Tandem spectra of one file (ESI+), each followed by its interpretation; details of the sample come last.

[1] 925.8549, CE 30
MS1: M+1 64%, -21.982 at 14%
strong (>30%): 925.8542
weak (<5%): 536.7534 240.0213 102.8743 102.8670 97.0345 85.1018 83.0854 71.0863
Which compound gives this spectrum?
Composition C59H114NaO5+; not identified further. This ion alone may not settle the call. Eluted at 18.9 min.

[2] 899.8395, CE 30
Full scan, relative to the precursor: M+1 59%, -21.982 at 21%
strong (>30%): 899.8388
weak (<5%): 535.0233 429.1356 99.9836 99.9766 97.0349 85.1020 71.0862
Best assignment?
Ion formula probably C57H112NaO5+. This ion alone may not settle the call. Estimated probability 0.75. Eluted at 18.9 min.
Annotated peaks: 71.0862 C5H11+; 85.1020 C6H13+; 899.8388 C57H112NaO5+ (precursor)

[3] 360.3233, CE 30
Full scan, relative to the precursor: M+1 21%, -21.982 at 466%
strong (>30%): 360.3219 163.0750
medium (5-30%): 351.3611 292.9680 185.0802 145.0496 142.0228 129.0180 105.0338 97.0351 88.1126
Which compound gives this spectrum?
Low-mass fragments fit 145.0496 C6H9O4+, 88.1126 C5H14N+. Eluted at 18.9 min.

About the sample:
Source: Mus musculus
MS platform: Thermo Q Exactive Plus Orbitrap
Study design: Mouse N2A cells lacking Piezo1 were transfected with an empty tdTomato vector (mock), TMEM120A or TMEM120B. Lipid profiles were compared to test whether TMEM120A changes cellular lipid content, which could explain its inhibition of PIEZO2 channels.
Time: 48 hours after transfection
Strain: N2A Piezo1 knockout cell line
Material: Neuro2A cells
Method: positive ionization, reversed phase lipidomics
This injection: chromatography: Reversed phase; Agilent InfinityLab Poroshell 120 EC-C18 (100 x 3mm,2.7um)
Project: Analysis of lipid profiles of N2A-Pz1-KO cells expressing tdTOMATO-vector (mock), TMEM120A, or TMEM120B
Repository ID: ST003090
